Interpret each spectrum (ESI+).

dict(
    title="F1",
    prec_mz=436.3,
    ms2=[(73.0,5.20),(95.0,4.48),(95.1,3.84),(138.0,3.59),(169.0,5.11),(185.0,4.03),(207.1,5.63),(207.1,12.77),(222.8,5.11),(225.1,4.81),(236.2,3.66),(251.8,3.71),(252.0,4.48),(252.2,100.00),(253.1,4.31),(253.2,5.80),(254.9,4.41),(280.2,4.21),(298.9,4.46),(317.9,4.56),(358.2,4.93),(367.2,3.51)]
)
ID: C23H43NNaO5+; most likely C23H43NO5 as [M+Na]+. No structure assigned. Another ion of the same compound would help confirm this. RT = 4.9 min

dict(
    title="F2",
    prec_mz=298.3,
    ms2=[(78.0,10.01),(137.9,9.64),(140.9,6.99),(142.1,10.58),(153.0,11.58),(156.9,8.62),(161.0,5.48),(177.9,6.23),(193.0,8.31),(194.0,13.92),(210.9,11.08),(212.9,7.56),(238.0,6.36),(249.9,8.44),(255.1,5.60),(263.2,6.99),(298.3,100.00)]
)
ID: Ion formula probably C19H40NO+. A better scan would help confirm this. RT = 5.2 min

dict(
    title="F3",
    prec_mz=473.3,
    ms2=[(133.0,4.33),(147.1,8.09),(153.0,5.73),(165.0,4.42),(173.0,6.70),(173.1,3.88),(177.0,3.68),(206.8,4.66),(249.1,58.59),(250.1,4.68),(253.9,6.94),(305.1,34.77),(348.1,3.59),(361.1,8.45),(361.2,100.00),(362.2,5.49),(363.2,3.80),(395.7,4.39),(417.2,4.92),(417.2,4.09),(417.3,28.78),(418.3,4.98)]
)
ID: C29H46O3P+; most likely C29H45O3P as [M+H]+. No structure assigned. Class: Benzene and substituted derivatives. A better scan would help confirm this. RT = 5.2 min.
Structure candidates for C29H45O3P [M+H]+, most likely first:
  CC(C)(C)c1ccc(OP(C)(=O)Oc2ccc(C(C)(C)C)cc2C(C)(C)C)c(C(C)(C)C)c1 (20%)
  bis(2,4-ditert-butylphenyl) methyl phosphite, COP(Oc1ccc(C(C)(C)C)cc1C(C)(C)C)Oc1ccc(C(C)(C)C)cc1C(C)(C)C (11%)
  Cc1cc(C(C)(C)C)c(OP(O)Oc2ccc(C(C)(C)C)cc2C(C)(C)C)c(C(C)(C)C)c1 (9%)
  none of these (60%)

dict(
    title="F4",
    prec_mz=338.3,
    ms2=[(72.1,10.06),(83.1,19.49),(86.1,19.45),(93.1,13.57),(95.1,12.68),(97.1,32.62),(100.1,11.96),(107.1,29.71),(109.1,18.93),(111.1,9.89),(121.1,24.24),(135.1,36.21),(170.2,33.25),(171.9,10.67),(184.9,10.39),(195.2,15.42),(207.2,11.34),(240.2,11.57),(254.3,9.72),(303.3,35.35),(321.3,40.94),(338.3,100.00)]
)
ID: Ion formula probably C22H44NO+. RT = 5.3 min

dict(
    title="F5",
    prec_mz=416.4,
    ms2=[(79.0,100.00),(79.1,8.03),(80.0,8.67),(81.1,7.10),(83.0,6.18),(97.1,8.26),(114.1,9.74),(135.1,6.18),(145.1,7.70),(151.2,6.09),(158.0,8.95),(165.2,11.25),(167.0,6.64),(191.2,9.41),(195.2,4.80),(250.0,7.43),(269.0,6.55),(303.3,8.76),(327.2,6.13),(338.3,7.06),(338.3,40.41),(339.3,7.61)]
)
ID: Ion formula probably C27H46NO2+. RT = 5.3 min

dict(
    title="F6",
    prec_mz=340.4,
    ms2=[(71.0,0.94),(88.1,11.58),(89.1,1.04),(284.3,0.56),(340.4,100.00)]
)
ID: Ion formula probably C22H46NO+. A better scan would help confirm this. RT = 5.5 min

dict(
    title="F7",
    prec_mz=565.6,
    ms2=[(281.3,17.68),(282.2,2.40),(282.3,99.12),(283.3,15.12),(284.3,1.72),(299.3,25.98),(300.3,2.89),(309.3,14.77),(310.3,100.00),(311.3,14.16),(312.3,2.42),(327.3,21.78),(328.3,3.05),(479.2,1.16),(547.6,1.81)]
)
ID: Likely N-[2-(hexadecanoylamino)ethyl]octadecanamide, CCCCCCCCCCCCCCCCCC(=O)NCCNC(=O)CCCCCCCCCCCCCCC or a close isomer (C36H72N2O2, [M+H]+). Class: Fatty Acyls. RT = 5.7 min.
Structure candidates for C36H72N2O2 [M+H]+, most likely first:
  N-[2-(hexadecanoylamino)ethyl]octadecanamide, CCCCCCCCCCCCCCCCCC(=O)NCCNC(=O)CCCCCCCCCCCCCCC (73%)
  none of these (27%)

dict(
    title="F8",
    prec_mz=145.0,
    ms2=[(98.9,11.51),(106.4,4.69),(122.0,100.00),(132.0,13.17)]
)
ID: Likely inorganic or metal-containing ion. A better scan would help confirm this. RT = 6.4 min

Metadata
Mass spectrometer: Maxis II HD Bruker q-TOF
This injection: run type: standard
Study: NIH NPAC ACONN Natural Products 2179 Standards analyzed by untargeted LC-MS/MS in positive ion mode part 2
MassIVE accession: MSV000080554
